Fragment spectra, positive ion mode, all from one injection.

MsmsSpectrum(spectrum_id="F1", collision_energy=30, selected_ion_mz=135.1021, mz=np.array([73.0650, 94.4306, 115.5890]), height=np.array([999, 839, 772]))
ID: Ion formula C6H15O3+; adduct and structure open. A better scan would help confirm this. Much of the strong signal is not assigned to this ion. tR 219 s.

MsmsSpectrum(spectrum_id="F2", collision_energy=30, selected_ion_mz=478.3910, precursor_charge="1+", mz=np.array([88.1124, 71.0857]), height=np.array([999, 41]), assignment=["C5H14N+", "C5H11+"])
ID: Best ion formula, uncertain: C29H52NO4+. Estimated probability 0.81. tR 220 s.

MsmsSpectrum(spectrum_id="F3", collision_energy=30, selected_ion_mz=219.0483, mz=np.array([219.0484, 141.0010, 95.0495, 82.9452, 105.0452, 90.9769, 77.0389, 89.0599]), height=np.array([999, 912, 674, 444, 215, 111, 75, 30]), assignment=["precursor", "C6H5O2S+ loss of C6H6", "C6H7O+", "", "", "", "C6H5+ phenyl", ""])
ID: Likely Diphenylsulfone, O=S(=O)(c1ccccc1)c1ccccc1 (C12H10O2S, [M+H]+). Estimated probability 0.87. tR 222 s.
Candidates for C12H10O2S [M+H]+, with the chance of each: Diphenylsulfone, O=S(=O)(c1ccccc1)c1ccccc1, p=87%; not listed, p=13%

MsmsSpectrum(spectrum_id="F4", collision_energy=30, selected_ion_mz=781.5796, precursor_charge="1+", mz=np.array([464.2847, 126.0226, 339.2686, 201.1652, 208.0651, 321.2591, 215.1802, 161.1332, 288.1274]), height=np.array([999, 187, 172, 119, 96, 94, 60, 37, 33]), assignment=["C26H42NO4S+", "C2H8NO3S+", "C24H35O+", "C15H21+", "C7H14NO4S+", "", "C16H23+", "", ""])
ID: Likely formula C44H77NO7S ([M+NH4]+, ion C44H81N2O7S+). Estimated probability 0.77. tR 223 s.
Candidates for C44H77NO7S [M+NH4]+, with the chance of each: CCCCCCCCC=CCCCCCCCC(=O)OC1CCC2(C)C(CCC3C2CC(O)C2(C)C(C(C)CCC(=O)NCCS(=O)(=O)O)CCC32)C1, p=45%; CCCCCCCCC=CCCCCCCCC(=O)OC1CCC2(C)C(C1)CC(O)C1C2CCC2(C)C(C(C)CCC(=O)NCCS(=O)(=O)O)CCC12 (in silico), p=6%; not listed, p=49%

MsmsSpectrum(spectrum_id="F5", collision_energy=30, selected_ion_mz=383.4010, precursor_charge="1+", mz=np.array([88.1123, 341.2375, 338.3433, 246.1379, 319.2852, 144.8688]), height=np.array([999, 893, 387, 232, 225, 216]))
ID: Best ion formula, uncertain: C24H51N2O+. A better scan would help confirm this. tR 225 s.

MsmsSpectrum(spectrum_id="F6", collision_energy=30, selected_ion_mz=492.4065, precursor_charge="1+", mz=np.array([102.1281, 85.1015]), height=np.array([999, 90]), assignment=["", "C6H13+"])
ID: Best ion formula, uncertain: C30H54NO4+. Estimated probability 0.81. tR 227 s.

MsmsSpectrum(spectrum_id="F7", collision_energy=30, selected_ion_mz=478.3908, precursor_charge="1+", mz=np.array([88.1124, 71.0858]), height=np.array([999, 36]), assignment=["C5H14N+", ""])
ID: Best ion formula, uncertain: C29H52NO4+. Estimated probability 0.81. tR 229 s.

MsmsSpectrum(spectrum_id="F8", collision_energy=30, selected_ion_mz=492.4064, precursor_charge="1+", mz=np.array([102.1281, 85.1015]), height=np.array([999, 101]), assignment=["C6H16N+", "C6H13+"])
ID: Best ion formula, uncertain: C30H54NO4+. Estimated probability 0.80. tR 229 s.

MsmsSpectrum(spectrum_id="F9", collision_energy=30, selected_ion_mz=762.5077, precursor_charge="1+", mz=np.array([457.2342, 762.5092, 337.2755, 120.9665, 439.2254, 195.0034, 426.2393, 377.2682]), height=np.array([999, 175, 132, 96, 70, 62, 43, 33]), assignment=["C21H39NaO7P+", "precursor", "C21H37O3+", "", "C23H36O6P+", "C3H9NaO6P+", "C20H38NNaO5P+", ""])
ID: Tentatively LNAPE 18:2/N-18:2, CCCCCC=CCC=CCCCCCCCC(=O)NCCOP(=O)(O)OCC(O)COC(=O)CCCCCCCC=CCC=CCCCCC or a related isomer (C41H74NO8P, [M+Na]+). Estimated probability 0.66. tR 233 s.
Candidates for C41H74NO8P [M+Na]+, with the chance of each: LNAPE 18:2/N-18:2, CCCCCC=CCC=CCCCCCCCC(=O)NCCOP(=O)(O)OCC(O)COC(=O)CCCCCCCC=CCC=CCCCCC, p=66%; not listed, p=34%

MsmsSpectrum(spectrum_id="F10", collision_energy=30, selected_ion_mz=740.5254, precursor_charge="1+", mz=np.array([306.2802]), height=np.array([999]), assignment=["C20H36NO+"])
ID: [M+H]+ of C41H74NO8P; probably LNAPE 18:2/N-18:2, CCCCCC=CCC=CCCCCCCCC(=O)NCCOP(=O)(O)OCC(O)COC(=O)CCCCCCCC=CCC=CCCCCC or a near isomer. Likely class: Glycerophospholipids. Estimated probability 0.73. tR 235 s.
Candidates for C41H74NO8P [M+H]+, with the chance of each: LNAPE 18:2/N-18:2, CCCCCC=CCC=CCCCCCCCC(=O)NCCOP(=O)(O)OCC(O)COC(=O)CCCCCCCC=CCC=CCCCCC, p=73%; not listed, p=27%

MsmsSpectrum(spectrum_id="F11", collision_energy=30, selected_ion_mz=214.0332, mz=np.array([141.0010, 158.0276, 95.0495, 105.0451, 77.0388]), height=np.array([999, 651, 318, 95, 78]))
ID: No formula scored well. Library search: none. The spectrum may be mixed. tR 236 s.

MsmsSpectrum(spectrum_id="F12", collision_energy=30, selected_ion_mz=506.4224, precursor_charge="1+", mz=np.array([88.1124, 202.5897, 327.2844, 407.6165, 383.4157, 163.3525, 383.4799, 118.6263]), height=np.array([999, 50, 36, 35, 34, 34, 34, 33]), assignment=["C5H14N+", "", "", "", "", "", "", ""])
ID: Best ion formula, uncertain: C31H56NO4+. A better scan would help confirm this. Estimated probability 0.70. tR 238 s.

MsmsSpectrum(spectrum_id="F13", collision_energy=30, selected_ion_mz=135.1021, mz=np.array([73.0651, 81.7956]), height=np.array([999, 546]), assignment=["C4H9O+ loss of C2H6O2", ""])
ID: Likely formula C6H14O3 ([M+H]+, ion C6H15O3+). Likely class: Organooxygen compounds. A better scan would help confirm this. Estimated probability 0.79. tR 238 s.
Candidates for C6H14O3 [M+H]+, with the chance of each: 2-(2-Ethoxyethoxy)ethanol, CCOCCOCCO, p=28%; not listed, p=72%

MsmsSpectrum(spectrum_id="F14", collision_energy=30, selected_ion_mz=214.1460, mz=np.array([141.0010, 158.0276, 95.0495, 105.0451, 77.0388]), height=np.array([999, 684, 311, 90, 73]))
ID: Fragments with one fitting formula: 95.0495 C6H7O+. No formula scored well. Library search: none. The spectrum may be mixed. tR 238 s.

MsmsSpectrum(spectrum_id="F15", collision_energy=30, selected_ion_mz=939.5996, precursor_charge="1+", mz=np.array([939.5991, 219.1754, 661.4119, 234.8863, 631.3956, 234.9154, 304.1623, 301.1780]), height=np.array([999, 50, 27, 13, 10, 8, 5, 5]), assignment=["precursor", "C15H23O+", "C41H57O7+", "", "", "", "", "C17H26NaO3+"])
ID: Likely CC(C)(C)c1cc(CCC(=O)OCC(CO)(COC(=O)CCc2cc(C(C)(C)C)c(O)c(C(C)(C)C)c2)COC(=O)CCc2cc(C(C)(C)C)c(O)c(C(C)(C)C)c2)cc(C(C)(C)C)c1O (C56H84O10, [M+Na]+). Estimated probability 0.72. tR 241 s.
Candidates for C56H84O10 [M+Na]+, with the chance of each: CC(C)(C)c1cc(CCC(=O)OCC(CO)(COC(=O)CCc2cc(C(C)(C)C)c(O)c(C(C)(C)C)c2)COC(=O)CCc2cc(C(C)(C)C)c(O)c(C(C)(C)C)c2)cc(C(C)(C)C)c1O, p=72%; not listed, p=28%

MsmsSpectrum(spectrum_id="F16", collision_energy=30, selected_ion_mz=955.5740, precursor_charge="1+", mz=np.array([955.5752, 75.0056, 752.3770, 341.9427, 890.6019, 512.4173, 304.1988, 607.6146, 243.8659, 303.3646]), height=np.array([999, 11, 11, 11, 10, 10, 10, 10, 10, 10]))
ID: Best ion formula, uncertain: C56H84KO10+. Another ion of the same compound would help confirm this. tR 241 s.

MsmsSpectrum(spectrum_id="F17", collision_energy=30, selected_ion_mz=934.6450, precursor_charge="1+", mz=np.array([415.1768, 527.3021, 471.2390, 637.3032, 731.4182, 219.1750, 581.2408, 675.3526, 163.1124, 563.2298, 693.3627, 619.2923, 149.0602, 83.0493]), height=np.array([999, 982, 841, 435, 390, 390, 360, 330, 320, 310, 283, 241, 137, 136]), assignment=["C23H27O7+", "C31H43O7+", "C27H35O7+", "C36H45O10+", "", "C15H23O+", "C32H37O10+", "", "C11H15O+", "", "", "", "C9H9O2+", "C5H7O+"])
ID: Likely CC(C)(C)c1cc(CCC(=O)OCC(CO)(COC(=O)CCc2cc(C(C)(C)C)c(O)c(C(C)(C)C)c2)COC(=O)CCc2cc(C(C)(C)C)c(O)c(C(C)(C)C)c2)cc(C(C)(C)C)c1O (C56H84O10, [M+NH4]+). Estimated probability 0.74. tR 242 s.
Candidates for C56H84O10 [M+NH4]+, with the chance of each: CC(C)(C)c1cc(CCC(=O)OCC(CO)(COC(=O)CCc2cc(C(C)(C)C)c(O)c(C(C)(C)C)c2)COC(=O)CCc2cc(C(C)(C)C)c(O)c(C(C)(C)C)c2)cc(C(C)(C)C)c1O, p=74%; not listed, p=26%

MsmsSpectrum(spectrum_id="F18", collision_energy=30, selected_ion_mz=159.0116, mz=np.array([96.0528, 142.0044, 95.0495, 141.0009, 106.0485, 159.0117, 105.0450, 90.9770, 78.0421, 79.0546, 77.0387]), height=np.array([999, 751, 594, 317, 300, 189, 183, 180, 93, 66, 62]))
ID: Ion formula C6H7O3S+; adduct and structure open. Much of the strong signal is not assigned to this ion. The spectrum may be mixed. tR 242 s.

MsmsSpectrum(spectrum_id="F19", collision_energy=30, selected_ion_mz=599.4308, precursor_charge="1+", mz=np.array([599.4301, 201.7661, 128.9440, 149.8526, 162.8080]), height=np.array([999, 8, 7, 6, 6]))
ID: Ion formula C35H60NaO6+; adduct and structure open. Another ion of the same compound would help confirm this. tR 244 s.

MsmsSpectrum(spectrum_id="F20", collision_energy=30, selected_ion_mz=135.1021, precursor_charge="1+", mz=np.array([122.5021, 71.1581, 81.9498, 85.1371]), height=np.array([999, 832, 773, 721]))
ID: Ion formula C6H15O3+; adduct and structure open. A better scan would help confirm this. Much of the strong signal is not assigned to this ion. tR 244 s.

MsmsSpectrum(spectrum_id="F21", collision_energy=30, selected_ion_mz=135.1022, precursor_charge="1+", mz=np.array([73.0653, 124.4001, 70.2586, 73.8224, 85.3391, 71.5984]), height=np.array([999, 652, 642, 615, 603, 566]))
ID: Ion formula C6H15O3+; adduct and structure open. A better scan would help confirm this. Much of the strong signal is not assigned to this ion. tR 249 s.

MsmsSpectrum(spectrum_id="F22", collision_energy=30, selected_ion_mz=738.5079, precursor_charge="1+", mz=np.array([433.2341, 313.2753, 738.5051, 120.9666, 195.0033, 415.2248]), height=np.array([999, 248, 208, 116, 86, 75]), assignment=["C19H39NaO7P+", "C19H37O3+", "precursor", "", "C3H9NaO6P+", "C21H36O6P+"])
ID: [M+Na]+ of C39H74NO8P; probably LNAPE 16:0/N-18:2, CCCCCC=CCC=CCCCCCCCC(=O)NCCOP(=O)(O)OCC(O)COC(=O)CCCCCCCCCCCCCCC or a near isomer. Likely class: Glycerophospholipids. Estimated probability 0.76. tR 249 s.
Candidates for C39H74NO8P [M+Na]+, with the chance of each: LNAPE 16:0/N-18:2, CCCCCC=CCC=CCCCCCCCC(=O)NCCOP(=O)(O)OCC(O)COC(=O)CCCCCCCCCCCCCCC, p=76%; not listed, p=24%

MsmsSpectrum(spectrum_id="F23", collision_energy=30, selected_ion_mz=716.5254, precursor_charge="1+", mz=np.array([306.2802, 313.2746]), height=np.array([999, 31]), assignment=["C20H36NO+", ""])
ID: A weak lead: PE 34:2, C39H74NO8P, [M+H]+. Estimated probability 0.68. tR 251 s.

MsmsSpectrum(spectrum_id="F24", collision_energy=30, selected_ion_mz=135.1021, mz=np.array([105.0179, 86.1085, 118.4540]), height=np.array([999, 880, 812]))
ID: Best ion formula, uncertain: C6H15O3+. A better scan would help confirm this. Much of the strong signal is not assigned to this ion. tR 251 s.

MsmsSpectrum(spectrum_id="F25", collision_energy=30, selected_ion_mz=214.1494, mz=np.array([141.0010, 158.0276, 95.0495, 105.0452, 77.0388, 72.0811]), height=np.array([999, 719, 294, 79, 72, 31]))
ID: No formula scored well. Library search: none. The spectrum may be mixed. tR 251 s.

MsmsSpectrum(spectrum_id="F26", collision_energy=30, selected_ion_mz=742.5410, precursor_charge="1+", mz=np.array([306.2804, 308.2959, 339.2919]), height=np.array([999, 927, 32]), assignment=["C20H36NO+", "C20H38NO+", ""])
ID: [M+H]+ of C41H76NO8P; probably LNAPE 18:1/N-18:2, CCCCCC=CCC=CCCCCCCCC(=O)NCCOP(=O)(O)OCC(O)COC(=O)CCCCCCCC=CCCCCCCCC or a near isomer. Estimated probability 0.82. tR 255 s.
Candidates for C41H76NO8P [M+H]+, with the chance of each: LNAPE 18:1/N-18:2, CCCCCC=CCC=CCCCCCCCC(=O)NCCOP(=O)(O)OCC(O)COC(=O)CCCCCCCC=CCCCCCCCC, p=35%; CCCCCC=CCC=CCCCCCCCC(=O)NCCOP(=O)(O)OCC(O)COC(=O)CCCCCCCCCC=CCCCCCC, p=15%; CCCCCC=CCC=CCCCCCCCC(=O)NCCOP(=O)(O)OCC(O)COC(=O)CCCCC=CCCCCCCCCCCC, p=15%; CCCCCC=CCC=CCCCCCCCC(=O)NCCOP(=O)(O)OCC(COC=CCCCCCCCCCCCC)OC(=O)CCC, p=6%; CCCCCC=CCC=CCCCCCCCC(=O)NCCOP(=O)(O)OCC(COC=CCCCCCCCCCCC(C)C)OC(=O)CC, p=6%; not listed, p=23%

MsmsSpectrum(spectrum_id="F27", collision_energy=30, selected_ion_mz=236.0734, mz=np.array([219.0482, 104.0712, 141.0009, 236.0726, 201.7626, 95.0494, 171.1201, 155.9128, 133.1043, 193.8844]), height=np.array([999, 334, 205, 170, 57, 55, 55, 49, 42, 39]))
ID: Fragments with one fitting formula: 104.0712 C4H10NO2+, 95.0494 C6H7O+. No formula scored well. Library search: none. tR 255 s.

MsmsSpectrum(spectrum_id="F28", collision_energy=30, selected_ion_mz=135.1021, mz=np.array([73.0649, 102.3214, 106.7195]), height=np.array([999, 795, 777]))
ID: Ion formula C6H15O3+; adduct and structure open. A better scan would help confirm this. tR 255 s.

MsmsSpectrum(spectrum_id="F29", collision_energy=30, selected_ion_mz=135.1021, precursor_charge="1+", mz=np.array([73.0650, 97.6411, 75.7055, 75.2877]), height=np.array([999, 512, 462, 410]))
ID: Ion formula C6H15O3+; adduct and structure open. A better scan would help confirm this. Much of the strong signal is not assigned to this ion. tR 258 s.

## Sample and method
Organism or sample type: Homo sapiens
MS platform: Thermo Q Exactive Plus Orbitrap
Time: time point 15
Method: CSH, positive mode
Material: jejunum lumen supernatant
Run details: factor: Time point 15
Title: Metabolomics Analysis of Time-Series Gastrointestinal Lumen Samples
